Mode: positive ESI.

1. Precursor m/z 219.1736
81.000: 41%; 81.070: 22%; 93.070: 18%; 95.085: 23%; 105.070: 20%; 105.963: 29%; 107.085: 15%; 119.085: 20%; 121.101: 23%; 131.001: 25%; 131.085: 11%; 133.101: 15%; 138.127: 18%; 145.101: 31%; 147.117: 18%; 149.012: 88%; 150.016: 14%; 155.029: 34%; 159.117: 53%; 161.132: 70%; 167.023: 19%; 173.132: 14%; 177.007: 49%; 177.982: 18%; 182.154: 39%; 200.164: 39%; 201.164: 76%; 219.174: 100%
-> The ion is C15H23O+. Retention 3.0 min.

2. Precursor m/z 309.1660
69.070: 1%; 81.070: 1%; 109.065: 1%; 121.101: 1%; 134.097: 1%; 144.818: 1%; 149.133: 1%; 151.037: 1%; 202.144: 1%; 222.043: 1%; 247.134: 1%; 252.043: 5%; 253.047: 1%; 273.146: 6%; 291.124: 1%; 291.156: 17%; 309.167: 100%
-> Ion formula probably C15H26NaO5+. Confidence 0.81. Retention 3.3 min.
Peaks: 309.167 precursor; 291.156 C15H24NaO4+ loss of H2O; 151.037 C6H8NaO3+; 109.065 C7H9O+

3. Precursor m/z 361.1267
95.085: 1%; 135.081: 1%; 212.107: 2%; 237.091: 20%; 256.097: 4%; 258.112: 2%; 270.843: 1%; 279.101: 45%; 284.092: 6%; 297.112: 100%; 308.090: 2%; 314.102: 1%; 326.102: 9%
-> C19H21O7+; most likely C19H20O7 as [M+H]+. No structure assigned. Confidence 0.80. Retention 3.5 min.
Chance of each structure for C19H20O7 [M+H]+: O=C1Cc2ccc(O)c(c2)-c2cc(ccc2O)CC(O)C(O)C(O)C1O, p=0.06; CC1CC(=O)C2C(O)(C1)CC(O)C13OC21C(=O)c1cccc(O)c1C3O, p=0.05; not listed, p=0.89
Peaks: 297.112 C18H17O4+ loss of CH2O2 + H2O; 279.101 C18H15O3+ loss of CH6O4; 237.091 C16H13O2+

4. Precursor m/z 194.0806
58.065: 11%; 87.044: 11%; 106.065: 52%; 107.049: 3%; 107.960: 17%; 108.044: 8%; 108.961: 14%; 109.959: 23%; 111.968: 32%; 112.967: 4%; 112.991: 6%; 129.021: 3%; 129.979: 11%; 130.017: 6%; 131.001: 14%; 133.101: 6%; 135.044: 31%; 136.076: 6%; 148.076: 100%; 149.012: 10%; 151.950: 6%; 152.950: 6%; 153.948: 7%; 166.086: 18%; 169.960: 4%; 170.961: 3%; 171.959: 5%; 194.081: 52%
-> Likely actarit, CC(=O)Nc1ccc(CC(=O)O)cc1 or a close isomer (C10H11NO3, [M+H]+). Confidence 0.78. Retention 3.1 min.
Chance of each structure for C10H11NO3 [M+H]+: actarit, CC(=O)Nc1ccc(CC(=O)O)cc1, p=0.39; not listed, p=0.61
Peaks: 194.081 precursor; 166.086 C9H12NO2+ loss of CO; 148.076 C9H10NO+ loss of CH2O2; 136.076 C8H10NO+ loss of C2H2O2; 135.044 C8H7O2+ loss of C2H5NO; 108.044 C6H6NO+ loss of C4H6O2; 106.065 C7H8N+ loss of C3H4O3; 87.044 C4H7O2+; 58.065 C3H8N+

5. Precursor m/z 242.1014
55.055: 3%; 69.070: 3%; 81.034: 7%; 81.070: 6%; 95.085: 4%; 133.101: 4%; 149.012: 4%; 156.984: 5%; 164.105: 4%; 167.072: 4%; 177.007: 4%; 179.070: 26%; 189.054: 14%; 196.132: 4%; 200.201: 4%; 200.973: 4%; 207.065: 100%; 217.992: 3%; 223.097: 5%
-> Ion formula probably C11H16NO5+. Confidence 0.81. Retention 3.2 min.
Peaks: 207.065 C11H11O4+ loss of H2O + NH3; 189.054 C11H9O3+ loss of 2 H2O + NH3; 179.070 C10H11O3+ loss of CH5NO2; 95.085 C7H11+; 81.070 C6H9+; 81.034 C5H5O+

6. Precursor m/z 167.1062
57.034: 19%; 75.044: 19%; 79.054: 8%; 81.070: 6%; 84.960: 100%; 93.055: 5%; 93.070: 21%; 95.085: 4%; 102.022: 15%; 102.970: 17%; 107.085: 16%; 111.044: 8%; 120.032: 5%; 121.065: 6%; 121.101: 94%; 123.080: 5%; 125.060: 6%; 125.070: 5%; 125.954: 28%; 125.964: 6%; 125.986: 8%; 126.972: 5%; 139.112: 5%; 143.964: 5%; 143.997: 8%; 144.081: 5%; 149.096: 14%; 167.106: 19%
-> The ion is C10H15O2+. Confidence 0.99. Retention 3.2 min.
Chance of each structure for C10H14O2 [M+H]+: 3,6-dimethyl-3a,4,7,7a-tetrahydro-3H-1-benzofuran-2-one, CC1=CCC2C(C1)OC(=O)C2C, p=0.20; Nepetalactone, CC1=COC(=O)C2C(C)CCC12, p=0.04; CC1=CCC2C(C)C(=O)OCC12, p=0.03; not listed, p=0.73
Peaks: 167.106 precursor; 149.096 C10H13O+ loss of H2O; 139.112 C9H15O+ loss of CO; 125.060 C7H9O2+ loss of C3H6; 123.080 C8H11O+ loss of C2H4O; 121.101 C9H13+ loss of CH2O2; 121.065 C8H9O+ loss of C2H6O; 111.044 C6H7O2+ loss of C4H8; 107.085 C8H11+ loss of C2H4O2; 93.070 C7H9+ loss of C3H6O2; 81.070 C6H9+ loss of C4H6O2; 79.054 C6H7+ loss of C4H8O2; 75.044 C3H7O2+ loss of C7H8; 57.034 C3H5O+

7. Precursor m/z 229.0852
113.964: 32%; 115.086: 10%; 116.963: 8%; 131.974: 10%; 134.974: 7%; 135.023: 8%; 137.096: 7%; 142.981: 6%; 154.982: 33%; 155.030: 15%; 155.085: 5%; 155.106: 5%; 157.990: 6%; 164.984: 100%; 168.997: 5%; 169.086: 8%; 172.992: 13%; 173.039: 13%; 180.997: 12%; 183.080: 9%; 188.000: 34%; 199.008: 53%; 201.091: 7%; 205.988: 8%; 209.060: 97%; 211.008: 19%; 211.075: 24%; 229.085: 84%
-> Ion formula probably C14H13O3+. Much of the strong signal is not assigned to this ion. Retention 3.3 min.

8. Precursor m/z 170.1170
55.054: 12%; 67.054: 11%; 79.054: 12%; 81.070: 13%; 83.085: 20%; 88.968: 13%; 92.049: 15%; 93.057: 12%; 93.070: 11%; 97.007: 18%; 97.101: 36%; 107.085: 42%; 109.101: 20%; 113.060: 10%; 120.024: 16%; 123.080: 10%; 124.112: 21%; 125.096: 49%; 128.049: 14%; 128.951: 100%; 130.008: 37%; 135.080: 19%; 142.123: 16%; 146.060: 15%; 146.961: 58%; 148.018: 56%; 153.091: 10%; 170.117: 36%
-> The ion is C9H16NO2+. Confidence 1.00. Retention 3.3 min.
Peaks: 170.117 precursor; 153.091 C9H13O2+ loss of NH3; 142.123 C8H16NO+ loss of CO; 135.080 C9H11O+ loss of H2O + NH3; 125.096 C8H13O+ loss of CH3NO; 124.112 C8H14N+ loss of CH2O2; 123.080 C8H11O+ loss of CH5NO; 113.060 C6H9O2+ loss of C3H7N; 109.101 C8H13+ loss of CH3NO2; 107.085 C8H11+ loss of CH5NO2; 97.101 C7H13+ loss of C2H3NO2; 93.070 C7H9+ loss of C2H7NO2; 93.057 C6H7N+•; 92.049 C6H6N+ loss of C3H10O2; 83.085 C6H11+ loss of C3H5NO2; 81.070 C6H9+ loss of C3H7NO2; 79.054 C6H7+ loss of C3H9NO2; 67.054 C5H7+; 55.054 C4H7+

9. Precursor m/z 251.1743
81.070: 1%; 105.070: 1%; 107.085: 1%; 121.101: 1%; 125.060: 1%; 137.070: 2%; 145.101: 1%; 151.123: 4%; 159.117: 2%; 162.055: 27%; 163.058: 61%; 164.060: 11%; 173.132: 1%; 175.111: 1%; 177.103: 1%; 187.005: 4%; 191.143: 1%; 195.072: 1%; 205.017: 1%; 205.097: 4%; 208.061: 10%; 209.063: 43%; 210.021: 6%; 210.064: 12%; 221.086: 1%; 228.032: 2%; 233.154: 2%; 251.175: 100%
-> The ion is C14H23N2O2+. A better scan would help confirm this. Much of the strong signal is not assigned to this ion. Retention 2.9 min.

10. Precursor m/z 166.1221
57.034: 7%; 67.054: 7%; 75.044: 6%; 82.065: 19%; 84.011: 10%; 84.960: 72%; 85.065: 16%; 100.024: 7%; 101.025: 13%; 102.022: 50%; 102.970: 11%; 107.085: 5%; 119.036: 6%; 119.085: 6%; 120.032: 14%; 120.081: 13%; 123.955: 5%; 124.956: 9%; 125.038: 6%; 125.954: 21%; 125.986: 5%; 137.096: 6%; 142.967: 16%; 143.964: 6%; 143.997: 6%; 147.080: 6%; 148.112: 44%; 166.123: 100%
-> Ion formula probably C10H16NO+. Much of the strong signal is not assigned to this ion. Retention 3.4 min.

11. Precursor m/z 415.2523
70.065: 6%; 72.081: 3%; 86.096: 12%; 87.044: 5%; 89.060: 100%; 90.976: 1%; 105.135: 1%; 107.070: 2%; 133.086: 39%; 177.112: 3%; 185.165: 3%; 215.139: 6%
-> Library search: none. Tentative formulas, best first: C19H35N4O6+ (94% of fragment height). Fragments with one fitting formula: 133.086 C6H13O3+, 89.060 C4H9O2+, 87.044 C4H7O2+, 86.096 C5H12N+, 70.065 C4H8N+. Often a marker: 133.086 (polyethylene glycol unit), 89.060 (polyethylene glycol unit); isomers are possible. Retention 3.1 min.

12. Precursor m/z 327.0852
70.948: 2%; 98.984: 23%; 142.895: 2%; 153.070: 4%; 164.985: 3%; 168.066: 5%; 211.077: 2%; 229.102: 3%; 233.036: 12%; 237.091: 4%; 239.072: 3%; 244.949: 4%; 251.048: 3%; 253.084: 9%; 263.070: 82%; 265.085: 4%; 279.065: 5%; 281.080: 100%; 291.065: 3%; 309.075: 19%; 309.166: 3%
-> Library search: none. Formula: undetermined. Precursor loses H2O to 309.075, CH2O2 to 281.080, CH2O2 + H2O to 263.070. Retention 3.2 min.

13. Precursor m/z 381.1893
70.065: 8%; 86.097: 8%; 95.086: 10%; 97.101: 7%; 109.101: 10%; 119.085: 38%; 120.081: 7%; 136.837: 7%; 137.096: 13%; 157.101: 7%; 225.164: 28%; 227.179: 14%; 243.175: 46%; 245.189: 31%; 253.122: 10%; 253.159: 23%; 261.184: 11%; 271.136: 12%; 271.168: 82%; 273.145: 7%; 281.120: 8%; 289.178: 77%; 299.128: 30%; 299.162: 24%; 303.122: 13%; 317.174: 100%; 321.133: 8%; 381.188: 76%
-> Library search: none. Formula: undetermined. Precursor loses CH2O2 + H2O to 317.174. Fragments with one fitting formula: 157.101 C12H13+, 137.096 C9H13O+, 120.081 C8H10N+, 119.085 C9H11+, 109.101 C8H13+, 97.101 C7H13+, 95.086 C7H11+, 86.097 C5H12N+, 70.065 C4H8N+. Retention 3.2 min.

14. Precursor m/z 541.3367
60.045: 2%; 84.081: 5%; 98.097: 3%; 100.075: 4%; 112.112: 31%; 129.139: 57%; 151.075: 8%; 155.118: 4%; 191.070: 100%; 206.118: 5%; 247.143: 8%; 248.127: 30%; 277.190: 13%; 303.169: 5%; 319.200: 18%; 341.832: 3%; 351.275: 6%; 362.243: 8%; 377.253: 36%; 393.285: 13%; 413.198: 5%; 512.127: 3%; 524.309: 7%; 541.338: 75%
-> C30H45N4O5+; most likely C30H44N4O5 as [M+H]+. No structure assigned. Confidence 0.89. Retention 2.9 min.
Peaks: 541.338 precursor; 393.285 C21H37N4O3+; 377.253 C20H33N4O3+; 362.243 C20H32N3O3+; 351.275 C19H35N4O2+; 319.200 C18H27N2O3+; 303.169 C17H23N2O3+; 248.127 C14H18NO3+; 247.143 C14H19N2O2+; 206.118 C12H16NO2+; 191.070 C11H11O3+; 151.075 C9H11O2+; 129.139 C7H17N2+; 112.112 C7H14N+; 100.075 C5H10NO+; 84.081 C5H10N+

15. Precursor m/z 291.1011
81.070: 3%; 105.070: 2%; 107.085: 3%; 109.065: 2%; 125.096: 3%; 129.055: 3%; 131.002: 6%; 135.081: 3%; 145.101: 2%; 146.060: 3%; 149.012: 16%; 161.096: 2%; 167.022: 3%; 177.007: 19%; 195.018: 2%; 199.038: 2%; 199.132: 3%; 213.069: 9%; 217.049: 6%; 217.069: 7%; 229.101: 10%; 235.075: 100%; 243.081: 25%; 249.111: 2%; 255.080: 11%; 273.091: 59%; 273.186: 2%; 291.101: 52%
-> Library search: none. Tentative formulas, best first: C19H15O3+ (59% of fragment height). Assuming C19H15O3+: fragment formulas: 273.091 C19H13O2+, 255.080 C19H11O+, 243.081 C18H11O+, 235.075 C16H11O2+, 229.101 C18H13+, 213.069 C17H9+. Precursor loses H2O to 273.091, 2 H2O to 255.080. Retention 3.5 min.

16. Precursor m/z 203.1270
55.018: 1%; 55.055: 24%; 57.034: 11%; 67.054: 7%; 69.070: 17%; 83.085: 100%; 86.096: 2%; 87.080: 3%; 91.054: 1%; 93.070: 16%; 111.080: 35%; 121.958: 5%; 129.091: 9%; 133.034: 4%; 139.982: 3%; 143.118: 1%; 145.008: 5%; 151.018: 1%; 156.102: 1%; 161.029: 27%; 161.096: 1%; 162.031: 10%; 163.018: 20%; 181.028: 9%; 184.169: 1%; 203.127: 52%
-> Ion formula probably C10H19O4+. Confidence 0.83. Retention 3.0 min.
Peaks: 203.127 precursor; 129.091 C7H13O2+ loss of C3H6O2; 111.080 C7H11O+ loss of C3H8O3; 93.070 C7H9+; 83.085 C6H11+; 69.070 C5H9+; 67.054 C5H7+; 57.034 C3H5O+; 55.055 C4H7+

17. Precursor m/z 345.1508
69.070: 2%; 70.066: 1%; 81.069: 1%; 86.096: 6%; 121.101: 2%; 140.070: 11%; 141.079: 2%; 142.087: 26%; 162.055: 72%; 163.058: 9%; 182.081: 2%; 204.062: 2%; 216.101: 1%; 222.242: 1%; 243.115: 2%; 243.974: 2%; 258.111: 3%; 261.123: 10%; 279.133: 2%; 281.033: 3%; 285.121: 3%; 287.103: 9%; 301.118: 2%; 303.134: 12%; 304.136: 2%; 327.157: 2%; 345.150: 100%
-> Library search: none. Formula: undetermined. Fragments with one fitting formula: 142.087 C7H12NO2+, 140.070 C7H10NO2+, 86.096 C5H12N+. Retention 3.2 min.

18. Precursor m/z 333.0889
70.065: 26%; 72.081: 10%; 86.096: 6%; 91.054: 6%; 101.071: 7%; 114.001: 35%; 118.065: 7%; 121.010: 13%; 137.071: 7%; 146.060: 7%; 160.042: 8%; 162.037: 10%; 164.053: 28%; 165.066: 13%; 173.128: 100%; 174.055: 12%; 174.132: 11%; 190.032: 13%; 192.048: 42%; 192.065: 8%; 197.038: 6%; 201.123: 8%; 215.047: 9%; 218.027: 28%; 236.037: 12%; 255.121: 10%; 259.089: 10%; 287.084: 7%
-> Ion formula probably C16H17N2O4S+. Confidence 0.50. Retention 2.9 min.
Chance of each structure for C16H18N2O5S [M+H-H2O]+: CC1(C)SC2C(NC(=O)C(O)c3ccccc3)C(=O)N2C1C(=O)O, p=0.10; not listed, p=0.90
Peaks: 287.084 C15H15N2O2S+ loss of CH2O2; 259.089 C14H15N2OS+ loss of C2H2O3; 236.037 C11H10NO3S+ loss of C5H7NO; 218.027 C11H8NO2S+; 215.047 C8H11N2O3S+; 197.038 C8H9N2O2S+; 192.065 C10H10NO3+; 192.048 C10H10NOS+; 190.032 C10H8NOS+; 174.055 C10H8NO2+; 165.066 C8H9N2O2+; 164.053 C9H10NS+; 162.037 C9H8NS+; 160.042 C6H10NO2S+; 146.060 C9H8NO+; 137.071 C7H9N2O+; 121.010 C7H5S+; 118.065 C8H8N+; 114.001 C4H4NOS+; 101.071 C4H9N2O+; 91.054 C7H7+; 72.081 C4H10N+; 70.065 C4H8N+

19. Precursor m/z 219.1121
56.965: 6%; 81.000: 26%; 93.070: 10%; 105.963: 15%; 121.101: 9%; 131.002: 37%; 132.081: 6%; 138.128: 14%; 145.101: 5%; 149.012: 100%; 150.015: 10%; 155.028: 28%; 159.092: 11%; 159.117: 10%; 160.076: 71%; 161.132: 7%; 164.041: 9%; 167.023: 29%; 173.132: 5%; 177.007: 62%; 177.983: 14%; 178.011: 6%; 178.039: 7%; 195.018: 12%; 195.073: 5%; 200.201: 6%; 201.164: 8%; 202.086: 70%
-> C12H15N2O2+; most likely C12H14N2O2 as [M+H]+. No structure assigned. Much of the strong signal is not assigned to this ion. Retention 3.2 min.

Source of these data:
Organism listed for the study: Mammalia
MS platform: Q Exactive
Study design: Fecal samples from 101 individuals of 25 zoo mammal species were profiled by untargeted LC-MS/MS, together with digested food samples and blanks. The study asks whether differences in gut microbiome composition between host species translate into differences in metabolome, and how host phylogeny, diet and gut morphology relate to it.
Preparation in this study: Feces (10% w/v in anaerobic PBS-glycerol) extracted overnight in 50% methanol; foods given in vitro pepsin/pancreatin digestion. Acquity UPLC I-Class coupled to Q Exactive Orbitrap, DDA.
Method: LC-MS/MS, Q Exactive, DDA
Dataset: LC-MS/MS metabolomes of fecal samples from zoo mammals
Tags: Feces
